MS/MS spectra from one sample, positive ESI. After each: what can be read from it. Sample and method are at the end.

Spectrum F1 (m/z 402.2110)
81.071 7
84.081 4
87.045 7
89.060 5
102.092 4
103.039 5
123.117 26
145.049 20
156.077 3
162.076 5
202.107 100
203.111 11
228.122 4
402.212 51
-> C19H32NO8+; most likely C19H31NO8 as [M+H]+. No structure assigned. Confidence 0.88. Eluted at 111 s.
Possible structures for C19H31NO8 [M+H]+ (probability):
CC1(C)CC(OC(=O)CCC(=O)O)CC(C)(C)N1CCOC(=O)CCC(=O)O (in silico): 0.21
something else: 0.79
Assigned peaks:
81.071 C6H9+
84.081 C5H10N+
87.045 C4H7O2+
89.060 C4H9O2+
103.039 C4H7O3+
123.117 C9H15+
145.049 C6H9O4+
162.076 C6H12NO4+
202.107 C9H16NO4+
402.212 precursor

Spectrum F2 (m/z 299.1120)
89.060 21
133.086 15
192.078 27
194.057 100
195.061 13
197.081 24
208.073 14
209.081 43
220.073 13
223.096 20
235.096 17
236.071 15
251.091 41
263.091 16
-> C14H19O7+; most likely C14H18O7 as [M+H]+. No structure assigned. Confidence 0.82. Eluted at 111 s.
Assigned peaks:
89.060 C4H9O2+
192.078 C11H12O3+•
194.057 C10H10O4+•
197.081 C10H13O4+
208.073 C11H12O4+•
209.081 C11H13O4+
220.073 C12H12O4+•
223.096 C12H15O4+
251.091 C13H15O5+
263.091 C14H15O5+

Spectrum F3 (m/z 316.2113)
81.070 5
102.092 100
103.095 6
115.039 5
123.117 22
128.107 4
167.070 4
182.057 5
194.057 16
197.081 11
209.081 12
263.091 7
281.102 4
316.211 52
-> C16H30NO5+; most likely C16H29NO5 as [M+H]+. No structure assigned. Confidence 0.81. Eluted at 112 s.
Possible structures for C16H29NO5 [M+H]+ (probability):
COC(=O)CCC(=O)OCCN1C(C)(C)CC(O)CC1(C)C: 0.13
something else: 0.87
Assigned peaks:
81.070 C6H9+
102.092 C5H12NO+
115.039 C5H7O3+
123.117 C9H15+
167.070 C9H11O3+
316.211 precursor

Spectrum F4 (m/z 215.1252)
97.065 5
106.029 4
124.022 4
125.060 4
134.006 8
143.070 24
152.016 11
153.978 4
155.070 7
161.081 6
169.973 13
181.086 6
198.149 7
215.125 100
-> Tentative composition C9H20NaO4+. This ion alone may not settle the call. Eluted at 113 s.

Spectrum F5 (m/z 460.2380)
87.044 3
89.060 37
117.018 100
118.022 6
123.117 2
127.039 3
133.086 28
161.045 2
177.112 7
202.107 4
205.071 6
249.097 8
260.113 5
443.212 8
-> [M+NH4]+ of C18H34O12; best candidate, uncertain: bis[2-[2-[2-(2-hydroxyethoxy)ethoxy]ethoxy]ethyl], O=C(OCCOCCOCCOCCO)C(=O)OCCOCCOCCOCCO. Confidence 0.52. Eluted at 113 s.
Possible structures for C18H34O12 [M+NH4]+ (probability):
bis[2-[2-[2-(2-hydroxyethoxy)ethoxy]ethoxy]ethyl], O=C(OCCOCCOCCOCCO)C(=O)OCCOCCOCCOCCO: 0.52
O=C(O)C(=O)OCCOCCOCCOCCOCCOCCOCCOCCO (in silico): 0.03
something else: 0.45
Assigned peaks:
89.060 C4H9O2+
117.018 C4H5O4+
205.071 C8H13O6+
249.097 C10H17O7+
443.212 C18H35O12+

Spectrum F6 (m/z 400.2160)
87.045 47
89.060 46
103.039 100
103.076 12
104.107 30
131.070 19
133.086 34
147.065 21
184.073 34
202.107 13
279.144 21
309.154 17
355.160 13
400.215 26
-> Tentative formulas, best first: C16H34NO10+ (score 0.70, explains 93%). If C16H34NO10+: assigned ions: 355.160 C14H27O10+, 309.154 C13H25O8+, 279.144 C12H23O7+, 202.107 C9H16NO4+, 147.065 C6H11O4+, 131.070 C6H11O3+, 103.076 C5H11O2+, 103.039 C4H7O3+, 89.060 C4H9O2+, 87.045 C4H7O2+. Mass differences fit C2H7N to 355.160, C3H9NO2 to 309.154. Eluted at 115 s.

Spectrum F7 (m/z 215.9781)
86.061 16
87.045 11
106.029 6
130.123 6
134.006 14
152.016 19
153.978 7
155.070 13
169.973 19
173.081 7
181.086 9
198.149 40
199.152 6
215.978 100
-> The ion is C7H6NO3S2+. Eluted at 115 s.

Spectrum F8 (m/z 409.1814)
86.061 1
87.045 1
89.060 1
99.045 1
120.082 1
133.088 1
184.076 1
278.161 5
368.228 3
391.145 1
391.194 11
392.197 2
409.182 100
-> By mass alone: 89.060 C4H9O2+, 87.045 C4H7O2+. Eluted at 116 s.

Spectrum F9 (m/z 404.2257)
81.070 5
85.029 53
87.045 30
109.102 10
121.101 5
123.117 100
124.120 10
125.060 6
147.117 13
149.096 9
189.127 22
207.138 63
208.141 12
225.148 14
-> Tentatively CC(=O)C=C(O)C1=C(C)CC(OC2OC(CO)C(O)C(O)C2O)CC1(C)C or a related isomer (C19H30O8, [M+NH4]+). Confidence 0.51. Eluted at 116 s.
Possible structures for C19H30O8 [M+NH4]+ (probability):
CC(=O)C=C(O)C1=C(C)CC(OC2OC(CO)C(O)C(O)C2O)CC1(C)C: 0.30
CC(=O)C=CC12OC1(C)CC(OC1OC(CO)C(O)C(O)C1O)CC2(C)C: 0.05
Citroside A, CC(=O)C=C=C1C(C)(C)CC(O)CC1(C)OC1OC(CO)C(O)C(O)C1O: 0.04
something else: 0.61
Assigned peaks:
81.070 C6H9+
85.029 C4H5O2+
87.045 C4H7O2+
109.102 C8H13+
121.101 C9H13+
123.117 C9H15+
125.060 C7H9O2+
147.117 C11H15+
149.096 C10H13O+
189.127 C13H17O+
207.138 C13H19O2+
225.148 C13H21O3+

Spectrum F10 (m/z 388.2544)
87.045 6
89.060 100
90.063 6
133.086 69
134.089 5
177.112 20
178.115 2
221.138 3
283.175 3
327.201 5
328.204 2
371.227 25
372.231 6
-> Likely Octaethylene glycol, OCCOCCOCCOCCOCCOCCOCCOCCO (C16H34O9, [M+NH4]+). Confidence 0.90. Eluted at 117 s.
Possible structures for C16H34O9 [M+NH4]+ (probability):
Octaethylene glycol, OCCOCCOCCOCCOCCOCCOCCOCCO: 0.90
something else: 0.10
Assigned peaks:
87.045 C4H7O2+
89.060 C4H9O2+ (piece *CCOCCO)
327.201 C14H31O8+ (piece *OCCOCCOCCOCCOCCOCCOCCO)
371.227 C16H35O9+

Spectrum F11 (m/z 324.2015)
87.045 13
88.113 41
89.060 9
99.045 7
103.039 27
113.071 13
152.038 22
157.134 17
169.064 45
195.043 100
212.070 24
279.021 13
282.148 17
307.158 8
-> By mass alone: 157.134 C8H17N2O+, 113.071 C5H9N2O+, 103.039 C4H7O3+, 89.060 C4H9O2+, 88.113 C5H14N+, 87.045 C4H7O2+. Eluted at 118 s.

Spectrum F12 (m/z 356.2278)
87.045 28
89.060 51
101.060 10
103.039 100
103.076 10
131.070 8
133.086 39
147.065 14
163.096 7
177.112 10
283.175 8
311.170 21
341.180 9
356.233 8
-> C15H34NO8+; most likely C15H30O8 as [M+NH4]+. No structure assigned. Confidence 0.81. Eluted at 118 s.
Assigned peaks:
87.045 C4H7O2+
89.060 C4H9O2+
101.060 C5H9O2+
103.039 C4H7O3+
103.076 C5H11O2+
131.070 C6H11O3+
147.065 C6H11O4+
163.096 C7H15O4+
283.175 C12H27O7+
356.233 precursor

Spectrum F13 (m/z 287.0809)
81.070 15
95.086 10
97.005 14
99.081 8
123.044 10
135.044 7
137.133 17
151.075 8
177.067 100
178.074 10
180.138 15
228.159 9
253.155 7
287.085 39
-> [M+H]+ of C9H20O6P2; best candidate, uncertain: CCC1(COP(C)(=O)OC)COP(C)(=O)OC1. Confidence 0.68. Eluted at 119 s.
Possible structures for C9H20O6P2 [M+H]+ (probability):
CCC1(COP(C)(=O)OC)COP(C)(=O)OC1: 0.68
something else: 0.32
Assigned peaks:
81.070 C6H9+
95.086 C7H11+
97.005 CH6O3P+
99.081 C6H11O+
123.044 C7H7O2+
135.044 C8H7O2+
151.075 C9H11O2+
177.067 C7H14O3P+
287.085 precursor

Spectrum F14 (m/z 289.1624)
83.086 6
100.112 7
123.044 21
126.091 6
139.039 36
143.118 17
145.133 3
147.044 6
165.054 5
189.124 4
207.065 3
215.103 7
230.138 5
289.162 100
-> The ion is C12H26NaO6+. This ion alone may not settle the call. Eluted at 119 s.

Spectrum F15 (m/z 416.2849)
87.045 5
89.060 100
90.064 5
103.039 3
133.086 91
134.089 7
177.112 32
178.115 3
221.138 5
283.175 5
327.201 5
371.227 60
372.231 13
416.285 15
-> C18H42NO9+; most likely C18H38O9 as [M+NH4]+. No structure assigned. Confidence 0.84. Eluted at 120 s.
Possible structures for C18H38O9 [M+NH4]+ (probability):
3,6,9,12,15,18,21,24-octaoxahexacosan-1-ol, CCOCCOCCOCCOCCOCCOCCOCCOCCO: 0.41
something else: 0.59
Assigned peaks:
87.045 C4H7O2+
89.060 C4H9O2+
221.138 C10H21O5+
327.201 C14H31O8+
371.227 C16H35O9+
416.285 precursor

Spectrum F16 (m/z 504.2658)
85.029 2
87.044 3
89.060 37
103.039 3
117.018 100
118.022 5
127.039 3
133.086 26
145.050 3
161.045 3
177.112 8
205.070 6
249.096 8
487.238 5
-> By mass alone: 117.018 C4H5O4+, 89.060 C4H9O2+. Eluted at 120 s.

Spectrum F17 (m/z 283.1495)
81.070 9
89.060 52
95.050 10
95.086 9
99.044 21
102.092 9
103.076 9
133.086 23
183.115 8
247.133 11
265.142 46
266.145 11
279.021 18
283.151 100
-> By mass alone: 103.076 C5H11O2+, 102.092 C5H12NO+, 99.044 C5H7O2+, 95.086 C7H11+, 95.050 C6H7O+, 89.060 C4H9O2+, 81.070 C6H9+. Eluted at 120 s.

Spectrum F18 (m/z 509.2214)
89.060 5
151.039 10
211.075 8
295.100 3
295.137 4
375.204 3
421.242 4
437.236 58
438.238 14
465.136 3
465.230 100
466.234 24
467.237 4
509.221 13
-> Tentative composition C20H38NaO13+. Confidence 0.61. Eluted at 120 s.
Possible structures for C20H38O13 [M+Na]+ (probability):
O=C(O)C(=O)OCCOCCOCCOCCOCCOCCOCCOCCOCCO (in silico): 0.19
something else: 0.81
Assigned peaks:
89.060 C4H9O2+
151.039 C8H7O3+
211.075 C14H11O2+
421.242 C18H38NaO9+
437.236 C18H38NaO10+
465.230 C19H38NaO11+
509.221 precursor

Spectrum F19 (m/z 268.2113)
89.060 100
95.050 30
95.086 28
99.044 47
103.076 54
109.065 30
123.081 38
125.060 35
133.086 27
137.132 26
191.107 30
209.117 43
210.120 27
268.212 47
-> C12H30NO5+; most likely C12H26O5 as [M+NH4]+. No structure assigned. A better scan would help confirm this. Confidence 0.79. Eluted at 121 s.
Assigned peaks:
89.060 C4H9O2+
95.050 C6H7O+
95.086 C7H11+
99.044 C5H7O2+
103.076 C5H11O2+
109.065 C7H9O+
123.081 C8H11O+
125.060 C7H9O2+
137.132 C10H17+
268.212 precursor

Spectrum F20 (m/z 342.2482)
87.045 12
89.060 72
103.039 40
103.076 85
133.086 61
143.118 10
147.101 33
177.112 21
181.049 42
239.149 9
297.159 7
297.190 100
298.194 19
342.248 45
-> C15H36NO7+; most likely C15H32O7 as [M+NH4]+. No structure assigned. Confidence 0.74. Eluted at 122 s.
Assigned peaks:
87.045 C4H7O2+
89.060 C4H9O2+
103.039 C4H7O3+
103.076 C5H11O2+
147.101 C7H15O3+
239.149 C10H23O6+
342.248 precursor

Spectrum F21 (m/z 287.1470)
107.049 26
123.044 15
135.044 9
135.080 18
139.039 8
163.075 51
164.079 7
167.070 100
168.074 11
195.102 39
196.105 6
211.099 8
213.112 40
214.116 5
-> C14H23O6+; most likely C14H22O6 as [M+H]+. No structure assigned. Confidence 0.88. Eluted at 124 s.
Possible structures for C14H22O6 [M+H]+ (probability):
COc1cc(CCCO)cc(OC)c1OC(CO)CO: 0.14
something else: 0.86
Assigned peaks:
107.049 C7H7O+
123.044 C7H7O2+
135.044 C8H7O2+
135.080 C9H11O+
139.039 C7H7O3+
167.070 C9H11O3+
195.102 C11H15O3+
213.112 C11H17O4+

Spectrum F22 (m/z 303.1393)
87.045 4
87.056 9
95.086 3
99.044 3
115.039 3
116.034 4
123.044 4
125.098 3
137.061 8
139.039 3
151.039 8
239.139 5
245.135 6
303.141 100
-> By mass alone: 139.039 C7H7O3+, 123.044 C7H7O2+, 116.034 C4H6NO3+, 115.039 C5H7O3+, 99.044 C5H7O2+, 95.086 C7H11+, 87.056 C3H7N2O+, 87.045 C4H7O2+. Eluted at 125 s.

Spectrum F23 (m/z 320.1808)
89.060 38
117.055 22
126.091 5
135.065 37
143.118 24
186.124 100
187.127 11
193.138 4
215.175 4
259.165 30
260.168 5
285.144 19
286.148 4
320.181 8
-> Tentative formulas, best first: C13H26N3O6+ (score 0.85, explains 83%). If right, neutral C13H25N3O6, [M+H]+. If C13H26N3O6+: fragments: 285.144 C13H21N2O5+, 259.165 C12H23N2O4+, 186.124 C8H16N3O2+, 143.118 C7H15N2O+, 135.065 C5H11O4+, 126.091 C7H12NO+, 117.055 C5H9O3+, 89.060 C4H9O2+. Mass differences fit H2O + NH3 to 285.144. Eluted at 127 s.

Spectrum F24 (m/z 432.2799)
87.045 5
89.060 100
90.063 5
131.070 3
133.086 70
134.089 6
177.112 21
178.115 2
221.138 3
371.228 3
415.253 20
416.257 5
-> Likely Nonaethylene glycol, OCCOCCOCCOCCOCCOCCOCCOCCOCCO (C18H38O10, [M+NH4]+). Confidence 0.88. Eluted at 128 s.
Possible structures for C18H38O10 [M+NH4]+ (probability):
Nonaethylene glycol, OCCOCCOCCOCCOCCOCCOCCOCCOCCO: 0.88
something else: 0.12
Assigned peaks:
87.045 C4H7O2+
89.060 C4H9O2+ (piece *CCOCCO)
415.253 C18H39O10+

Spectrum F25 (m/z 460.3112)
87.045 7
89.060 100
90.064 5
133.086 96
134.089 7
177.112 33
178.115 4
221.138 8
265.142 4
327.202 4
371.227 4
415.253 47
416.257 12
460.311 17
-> [M+NH4]+ of C20H42O10; best candidate, uncertain: PEG-10EO, CCOCCOCCOCCOCCOCCOCCOCCOCCOCCO. Class: Organooxygen compounds. Confidence 0.55. Eluted at 129 s.
Possible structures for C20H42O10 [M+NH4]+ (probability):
PEG-10EO, CCOCCOCCOCCOCCOCCOCCOCCOCCOCCO: 0.55
something else: 0.45
Assigned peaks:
87.045 C4H7O2+
89.060 C4H9O2+
221.138 C10H21O5+
327.202 C14H31O8+
371.227 C16H35O9+
415.253 C18H39O10+
460.311 precursor

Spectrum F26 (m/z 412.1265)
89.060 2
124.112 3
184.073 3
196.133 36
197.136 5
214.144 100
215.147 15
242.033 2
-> Tentative formulas, best first: C15H26NO10S+ (score 0.46, explains 93%). Eluted at 129 s.

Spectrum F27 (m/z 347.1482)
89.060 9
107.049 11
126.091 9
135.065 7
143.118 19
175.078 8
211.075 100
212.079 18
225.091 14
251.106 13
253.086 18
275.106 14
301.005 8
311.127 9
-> Tentatively Oc1ccc2cc1-c1cc(ccc1O)CC(O)C(O)CC(O)C(O)C2 or a related isomer (C19H22O6, [M+H]+). Confidence 0.50. Eluted at 129 s.
Possible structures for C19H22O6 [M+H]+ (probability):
Oc1ccc2cc1-c1cc(ccc1O)CC(O)C(O)CC(O)C(O)C2: 0.35
Oc1ccc2cc1-c1cc(ccc1O)CC(O)C(O)C(O)CC(O)C2: 0.10
something else: 0.55
Assigned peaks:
89.060 C4H9O2+
107.049 C7H7O+
135.065 C5H11O4+
211.075 C14H11O2+
225.091 C15H13O2+
251.106 C17H15O2+
253.086 C16H13O3+
311.127 C19H19O4+

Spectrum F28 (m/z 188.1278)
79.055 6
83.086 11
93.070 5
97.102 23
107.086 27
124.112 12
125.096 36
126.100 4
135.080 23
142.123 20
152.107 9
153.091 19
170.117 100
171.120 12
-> [M+H]+ of C9H17NO3; best candidate, uncertain: 9-amino-9-oxononanoic acid, NC(=O)CCCCCCCC(=O)O. Class: Fatty Acyls. Confidence 0.53. Eluted at 131 s.
Possible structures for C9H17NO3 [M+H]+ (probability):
9-amino-9-oxononanoic acid, NC(=O)CCCCCCCC(=O)O: 0.53
8-amino-7-oxononanoic acid, CC(N)C(=O)CCCCCC(=O)O: 0.07
8-amino-2-methyl-8-oxooctanoic acid, CC(CCCCCC(N)=O)C(=O)O: 0.05
something else: 0.35
Assigned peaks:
79.055 C6H7+
83.086 C6H11+
93.070 C7H9+
97.102 C7H13+
107.086 C8H11+
124.112 C8H14N+
125.096 C8H13O+
135.080 C9H11O+
142.123 C8H16NO+
152.107 C9H14NO+
153.091 C9H13O2+
170.117 C9H16NO2+

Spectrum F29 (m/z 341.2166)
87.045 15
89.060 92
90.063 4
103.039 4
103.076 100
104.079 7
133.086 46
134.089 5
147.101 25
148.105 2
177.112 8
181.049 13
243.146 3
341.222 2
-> [M+H]+ of C15H32O8; best candidate, uncertain: COCCOCCOCCOCCOCCOCCOCCO. Confidence 0.70. Eluted at 131 s.
Possible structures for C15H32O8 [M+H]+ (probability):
COCCOCCOCCOCCOCCOCCOCCO: 0.70
something else: 0.30
Assigned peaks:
87.045 C4H7O2+
89.060 C4H9O2+
103.076 C5H11O2+
147.101 C7H15O3+
341.222 precursor

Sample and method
Organism: Homo sapiens
MS platform: Q Exactive
Study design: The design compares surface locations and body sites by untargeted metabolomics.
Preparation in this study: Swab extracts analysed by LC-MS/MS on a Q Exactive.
Area: left
Material: skin swab
Dataset: MS Human habitat Group 3
Tags: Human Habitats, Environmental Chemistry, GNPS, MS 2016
